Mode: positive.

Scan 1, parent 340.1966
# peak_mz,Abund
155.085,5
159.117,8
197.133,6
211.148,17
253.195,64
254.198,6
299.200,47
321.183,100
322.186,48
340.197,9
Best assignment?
No annotation. Elutes at 5.9 min.

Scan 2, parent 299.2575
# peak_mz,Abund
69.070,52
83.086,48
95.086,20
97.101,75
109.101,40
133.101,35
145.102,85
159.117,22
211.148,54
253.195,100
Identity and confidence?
Composition C18H35O3+; not identified further. Estimated probability 1.00. Elutes at 6.5 min.

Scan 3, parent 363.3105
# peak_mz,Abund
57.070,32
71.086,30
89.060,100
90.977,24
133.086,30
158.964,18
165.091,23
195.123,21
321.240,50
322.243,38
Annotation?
Tentatively 3,6,9,12-Tetraoxatetracosan-1-ol, CCCCCCCCCCCCOCCOCCOCCOCCO or a related isomer (C20H42O5, [M+H]+). Estimated probability 0.55. Elutes at 7.2 min.
Ranked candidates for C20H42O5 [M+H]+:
  3,6,9,12-Tetraoxatetracosan-1-ol, CCCCCCCCCCCCOCCOCCOCCOCCO (55%)
  2-[2-[2-[2-(3-methylundecoxy)ethoxy]ethoxy]ethoxy]ethanol, CCCCCCCCC(C)CCOCCOCCOCCOCCO (6%)
  2-[2-[2-[2-(5-methylundecoxy)ethoxy]ethoxy]ethoxy]ethanol, CCCCCCC(C)CCCCOCCOCCOCCOCCO (4%)
  not listed (35%)

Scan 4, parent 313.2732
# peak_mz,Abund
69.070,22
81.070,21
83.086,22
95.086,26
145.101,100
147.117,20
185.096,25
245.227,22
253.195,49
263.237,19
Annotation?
Likely the lipid FA 18:1;O methyl ester (C19H36O3, [M+H]+). Estimated probability 0.79. Elutes at 6.3 min.

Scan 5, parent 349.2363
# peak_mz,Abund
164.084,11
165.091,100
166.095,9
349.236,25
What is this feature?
Tentatively 7'-Carboxy-alpha-chromanol, Cc1c(C)c2c(c(C)c1O)CCC(C)(CCCC(C)CCC(=O)O)O2 (C21H32O4, [M+H]+). Estimated probability 0.69. Elutes at 6.1 min.
Ranked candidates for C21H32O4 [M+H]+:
  7'-Carboxy-alpha-chromanol, Cc1c(C)c2c(c(C)c1O)CCC(C)(CCCC(C)CCC(=O)O)O2 (69%)
  not listed (31%)

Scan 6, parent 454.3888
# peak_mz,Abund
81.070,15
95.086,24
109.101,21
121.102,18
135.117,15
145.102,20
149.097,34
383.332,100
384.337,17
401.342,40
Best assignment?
Tentatively 5beta-cholestane-3alpha,7alpha,12alpha,26-tetrol, CC(CO)CCCC(C)C1CCC2C3C(O)CC4CC(O)CCC4(C)C3CC(O)C12C or a related isomer (C27H48O4, [M+NH4]+). Estimated probability 0.59. Elutes at 6.0 min.
Ranked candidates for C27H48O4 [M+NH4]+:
  5beta-cholestane-3alpha,7alpha,12alpha,26-tetrol, CC(CO)CCCC(C)C1CCC2C3C(O)CC4CC(O)CCC4(C)C3CC(O)C12C (14%)
  5beta-Cholestane-3alpha,7alpha,12alpha,23-tetrol, CC(C)CC(O)CC(C)C1CCC2C3C(O)CC4CC(O)CCC4(C)C3CC(O)C12C (6%)
  5beta-cholestane-3alpha,7alpha,12alpha,24-tetrol, CC(C)C(O)CCC(C)C1CCC2C3C(O)CC4CC(O)CCC4(C)C3CC(O)C12C (5%)
  CCC1C(O)C2C(CC(O)C3(C)C(C(C)CC(C)CO)CCC23)C2(C)CCC(O)CC12 (4%)
  Cholestane-3,7,12,25-tetrol, CC(CCCC(C)(C)O)C1CCC2C3C(O)CC4CC(O)CCC4(C)C3CC(O)C12C (3%)
  not listed (68%)

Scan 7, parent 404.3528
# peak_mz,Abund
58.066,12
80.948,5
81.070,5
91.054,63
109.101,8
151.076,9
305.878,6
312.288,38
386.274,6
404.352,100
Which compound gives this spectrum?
Best ion formula, uncertain: C26H46NO2+. A better scan would help confirm this. Estimated probability 0.78. Elutes at 6.3 min.

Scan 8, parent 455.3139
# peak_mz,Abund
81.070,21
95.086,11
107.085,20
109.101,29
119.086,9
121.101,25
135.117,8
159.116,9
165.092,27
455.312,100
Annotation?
Best ion formula, uncertain: C27H44NaO4+. A better scan would help confirm this. Estimated probability 0.67. Elutes at 6.2 min.

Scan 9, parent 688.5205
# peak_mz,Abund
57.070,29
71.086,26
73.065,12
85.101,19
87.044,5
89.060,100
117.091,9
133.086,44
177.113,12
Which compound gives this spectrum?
Tentatively CCCCCCCCCCCCOCCOCCOCCOCCOCCOCCOCCOCCOCCOCCOCCO or a related isomer (C34H70O12, [M+NH4]+). Likely class: Organooxygen compounds. Estimated probability 0.57. Elutes at 7.0 min.
Ranked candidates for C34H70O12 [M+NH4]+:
  CCCCCCCCCCCCOCCOCCOCCOCCOCCOCCOCCOCCOCCOCCOCCO (57%)
  not listed (43%)

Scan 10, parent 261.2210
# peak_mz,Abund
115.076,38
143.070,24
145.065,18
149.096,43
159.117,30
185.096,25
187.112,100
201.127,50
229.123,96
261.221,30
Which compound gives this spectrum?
Composition C18H29O+; not identified further. A better scan would help confirm this. Much of the strong signal is not assigned to this ion. Elutes at 6.6 min.

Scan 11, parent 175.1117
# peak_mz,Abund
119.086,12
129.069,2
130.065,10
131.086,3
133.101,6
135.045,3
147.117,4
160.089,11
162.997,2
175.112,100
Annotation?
Neutral losses: CO to 147.117, C2H2O to 133.101, C2H6O to 129.069. Best ion formula, uncertain: C12H15O+. Estimated probability 0.89. Elutes at 6.3 min.
Ranked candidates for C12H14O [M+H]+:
  5,6-dimethyl-3,4-dihydro-1H-naphthalen-2-one, Cc1ccc2c(c1C)CCC(=O)C2 (6%)
  7,8-dimethyl-3,4-dihydro-1H-naphthalen-2-one, Cc1ccc2c(c1C)CC(=O)CC2 (6%)
  10-ethylidenespiro[4.5]deca-6,8-dien-4-one, CC=C1C=CC=CC12CCCC2=O (6%)
  2,6,7-trimethyl-2,3-dihydroinden-1-one, Cc1ccc2c(c1C)C(=O)C(C)C2 (4%)
  not listed (78%)

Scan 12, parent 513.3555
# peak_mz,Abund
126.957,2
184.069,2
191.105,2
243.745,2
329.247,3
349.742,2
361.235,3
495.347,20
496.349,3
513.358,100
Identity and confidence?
Neutral losses: H2O to 495.347. Best ion formula, uncertain: C30H50NaO5+. Estimated probability 0.86. Elutes at 6.3 min.

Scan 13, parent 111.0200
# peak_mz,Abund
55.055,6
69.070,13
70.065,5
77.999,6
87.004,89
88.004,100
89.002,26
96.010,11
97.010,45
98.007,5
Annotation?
Unknown. Elutes at 6.7 min.

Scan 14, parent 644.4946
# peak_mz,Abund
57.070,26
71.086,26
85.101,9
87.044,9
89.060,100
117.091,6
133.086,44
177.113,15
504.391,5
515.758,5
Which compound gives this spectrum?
Tentatively CCCCCCCCCCCCOCCOCCOCCOCCOCCOCCOCCOCCOCCOCCO or a related isomer (C32H66O11, [M+NH4]+). Estimated probability 0.52. Elutes at 7.0 min.
Ranked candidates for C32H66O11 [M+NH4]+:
  CCCCCCCCCCCCOCCOCCOCCOCCOCCOCCOCCOCCOCCOCCO (52%)
  not listed (48%)

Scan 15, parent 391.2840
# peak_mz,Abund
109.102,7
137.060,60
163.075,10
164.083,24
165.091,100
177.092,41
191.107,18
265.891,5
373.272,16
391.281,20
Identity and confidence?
Composition C24H39O4+; not identified further. Likely class: Steroids and steroid derivatives. A better scan would help confirm this. Estimated probability 0.97. Elutes at 7.1 min.

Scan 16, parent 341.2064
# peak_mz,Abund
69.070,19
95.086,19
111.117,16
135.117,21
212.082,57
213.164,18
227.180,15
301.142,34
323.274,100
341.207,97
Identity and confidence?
Low-mass fragments fit 135.117 C10H15+, 95.086 C7H11+, 69.070 C5H9+. Elutes at 6.7 min.

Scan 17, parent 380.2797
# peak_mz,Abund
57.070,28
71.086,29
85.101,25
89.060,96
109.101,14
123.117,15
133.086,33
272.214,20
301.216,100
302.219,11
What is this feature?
C22H38NO4+; most likely C22H34O4 as [M+NH4]+. No structure assigned. Estimated probability 0.84. Elutes at 6.3 min.
Ranked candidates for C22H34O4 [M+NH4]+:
  CC12CCC3C(CCC4C(C)(C(=O)OCCO)CCCC34C)(CC1=O)C2 (16%)
  CC(=O)OC1CC23CCC4C(C)(C(=O)O)CCCC4(C)C2CCC1(C)C3 (7%)
  Dimethyl ent-16alpha-kaurane-17,19-dioate, COC(=O)C1CC23CCC4C(C)(C(=O)OC)CCCC4(C)C2CCC1C3 (4%)
  not listed (73%)

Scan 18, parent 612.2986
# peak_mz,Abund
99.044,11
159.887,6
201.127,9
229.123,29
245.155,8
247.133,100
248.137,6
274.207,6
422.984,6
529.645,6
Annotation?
Low-mass fragments fit 99.044 C5H7O2+. Elutes at 6.5 min.

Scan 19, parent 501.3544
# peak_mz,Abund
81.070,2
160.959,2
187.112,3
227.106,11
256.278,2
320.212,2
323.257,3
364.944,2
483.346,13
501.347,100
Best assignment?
Low-mass fragments fit 81.070 C6H9+. Tentative formulas, best first: C29H50NaO5+ (score 0.96, explains 56%). Top candidate: [M+Na]+ of C29H50O5. Elutes at 6.7 min.

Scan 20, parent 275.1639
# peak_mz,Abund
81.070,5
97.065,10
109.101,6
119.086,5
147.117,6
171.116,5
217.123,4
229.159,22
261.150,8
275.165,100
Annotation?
Neutral losses: CH2O2 to 229.159. C17H23O3+; most likely C17H22O3 as [M+H]+. No structure assigned. Estimated probability 0.79. Elutes at 6.3 min.
Ranked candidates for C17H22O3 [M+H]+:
  CC12CCCC3(OC1=O)C2CC=C1CC(=O)CCC13C (23%)
  CC12CCC(=O)C=C1CCC1C2=CCCC1(C)C(=O)O (10%)
  not listed (67%)

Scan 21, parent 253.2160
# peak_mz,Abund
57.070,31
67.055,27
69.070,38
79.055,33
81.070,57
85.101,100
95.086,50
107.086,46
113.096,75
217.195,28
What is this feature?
Neutral losses: 2 H2O to 217.195. Tentatively 10-keto palmitic acid, CCCCCCC(=O)CCCCCCCCC(=O)O (C16H30O3, [M+H-H2O]+). Estimated probability 0.56. Elutes at 6.4 min.
Ranked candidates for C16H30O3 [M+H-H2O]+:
  10-keto palmitic acid, CCCCCCC(=O)CCCCCCCCC(=O)O (56%)
  not listed (44%)

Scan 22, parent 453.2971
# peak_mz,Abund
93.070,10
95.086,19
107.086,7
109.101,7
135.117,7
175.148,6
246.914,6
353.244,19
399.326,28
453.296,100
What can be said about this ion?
Low-mass fragments fit 135.117 C10H15+, 95.086 C7H11+, 93.070 C7H9+. Elutes at 6.8 min.

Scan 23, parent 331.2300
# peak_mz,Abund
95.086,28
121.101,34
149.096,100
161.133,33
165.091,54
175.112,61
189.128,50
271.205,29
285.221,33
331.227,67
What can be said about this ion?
Low-mass fragments fit 121.101 C9H13+, 95.086 C7H11+. Tentative formulas, best first: C18H35O3S+ (score 0.39, explains 65%). Elutes at 6.1 min.

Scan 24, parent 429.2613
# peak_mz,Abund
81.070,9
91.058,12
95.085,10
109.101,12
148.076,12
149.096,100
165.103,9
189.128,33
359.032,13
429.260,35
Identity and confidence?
Low-mass fragments fit 149.096 C10H13O+, 109.101 C8H13+, 95.085 C7H11+. Tentative formulas, best first: C22H33N6O3+ (score 0.10, explains 79%). Elutes at 6.5 min.

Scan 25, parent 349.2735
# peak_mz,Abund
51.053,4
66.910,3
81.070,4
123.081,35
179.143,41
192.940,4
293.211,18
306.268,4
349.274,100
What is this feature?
Neutral losses: C4H8 to 293.211. Tentatively 12,15-Epoxy-13,14-dimethyleicosa-10,12,14-trienoic acid, CCCCCc1oc(C=CCCCCCCCCC(=O)O)c(C)c1C or a related isomer (C22H36O3, [M+H]+). Estimated probability 0.50. Elutes at 7.0 min.
Ranked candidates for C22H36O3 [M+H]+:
  12,15-Epoxy-13,14-dimethyleicosa-10,12,14-trienoic acid, CCCCCc1oc(C=CCCCCCCCCC(=O)O)c(C)c1C (32%)
  not listed (68%)

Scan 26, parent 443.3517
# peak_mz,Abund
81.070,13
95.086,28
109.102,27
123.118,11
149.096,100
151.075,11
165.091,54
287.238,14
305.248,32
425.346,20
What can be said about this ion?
C29H47O3+; most likely C29H46O3 as [M+H]+. No structure assigned. Estimated probability 0.75. Elutes at 6.0 min.

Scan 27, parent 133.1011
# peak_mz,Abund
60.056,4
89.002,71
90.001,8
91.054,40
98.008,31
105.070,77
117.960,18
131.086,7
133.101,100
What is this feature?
Neutral losses: C2H4 to 105.070, C3H6 to 91.054. Composition C10H13+; not identified further. Elutes at 6.3 min.

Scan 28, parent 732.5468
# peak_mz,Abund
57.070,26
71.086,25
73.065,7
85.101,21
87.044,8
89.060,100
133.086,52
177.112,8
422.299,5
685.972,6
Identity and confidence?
Tentatively CCCCCCCCCCCCOCCOCCOCCOCCOCCOCCOCCOCCOCCOCCOCCOCCO or a related isomer (C36H74O13, [M+NH4]+). Estimated probability 0.55. Elutes at 7.0 min.
Ranked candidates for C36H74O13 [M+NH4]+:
  CCCCCCCCCCCCOCCOCCOCCOCCOCCOCCOCCOCCOCCOCCOCCOCCO (55%)
  not listed (45%)

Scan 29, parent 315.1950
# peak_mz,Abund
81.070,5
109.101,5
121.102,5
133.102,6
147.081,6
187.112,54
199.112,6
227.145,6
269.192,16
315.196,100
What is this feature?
Tentatively CC(C)c1ccc2c(c1)C(=O)CC1C(C)(C(=O)O)CCCC21C or a related isomer (C20H26O3, [M+H]+). Estimated probability 0.58. Elutes at 6.8 min.
Ranked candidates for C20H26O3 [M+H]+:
  CC(C)c1ccc2c(c1)C(=O)CC1C(C)(C(=O)O)CCCC21C (47%)
  CC(C)c1ccc2c(c1)C(=O)CC1C(C)(OC=O)CCCC21C (8%)
  12-Oxograndiflorenic acid, C=C1CC23CCC4C(C)(C(=O)O)CCCC4(C)C2=CC(=O)C1C3 (6%)
  CC(C)c1ccc2c(c1)CC(=O)C1C(C)(C(=O)O)CCCC21C (5%)
  CC(C)c1ccc2c(c1)C(=O)CC1(C)C(C(=O)O)CCCC21C (4%)
  not listed (30%)

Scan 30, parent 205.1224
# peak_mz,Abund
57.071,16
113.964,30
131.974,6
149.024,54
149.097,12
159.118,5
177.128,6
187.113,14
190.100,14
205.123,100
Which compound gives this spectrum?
Neutral losses: H2O to 187.113, CO to 177.128. Best ion formula, uncertain: C13H17O2+. Elutes at 6.7 min.

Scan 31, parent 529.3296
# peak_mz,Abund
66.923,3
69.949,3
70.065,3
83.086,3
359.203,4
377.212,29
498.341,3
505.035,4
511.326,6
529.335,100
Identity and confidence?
Low-mass fragments fit 83.086 C6H11+, 70.065 C4H8N+. Elutes at 6.4 min.

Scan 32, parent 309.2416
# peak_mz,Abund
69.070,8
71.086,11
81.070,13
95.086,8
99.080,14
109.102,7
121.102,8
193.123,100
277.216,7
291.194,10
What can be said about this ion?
Best ion formula, uncertain: C17H34NaO3+. Much of the strong signal is not assigned to this ion. Elutes at 6.2 min.

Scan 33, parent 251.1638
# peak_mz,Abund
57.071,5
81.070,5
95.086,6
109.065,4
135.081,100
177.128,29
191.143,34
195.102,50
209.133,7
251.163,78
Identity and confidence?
Neutral losses: C4H8 to 195.102, C2H4O2 to 191.143. Low-mass fragments fit 135.081 C9H11O+, 95.086 C7H11+. Tentative formulas, best first: C15H23O3+ (score 0.89, explains 72%). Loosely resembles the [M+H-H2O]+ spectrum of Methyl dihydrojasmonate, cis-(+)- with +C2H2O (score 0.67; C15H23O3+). Elutes at 6.6 min.

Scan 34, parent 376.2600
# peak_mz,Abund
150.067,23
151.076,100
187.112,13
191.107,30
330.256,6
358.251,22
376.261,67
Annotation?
Neutral losses: H2O to 358.251. Best ion formula, uncertain: C21H34N3O3+. Estimated probability 0.74. Elutes at 6.8 min.

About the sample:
Organism or sample type: Rattus norvegicus
MS platform: Q Exactive
Preparation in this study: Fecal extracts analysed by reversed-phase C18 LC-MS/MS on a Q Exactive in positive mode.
This injection: setting: normal light-dark cycle; treatment: prebiotic diet; material: feces
Data set: ONR Primary - Rat - fecal
Keywords: ONR, Stool, metabolomics, sleep, GNPS
Accession: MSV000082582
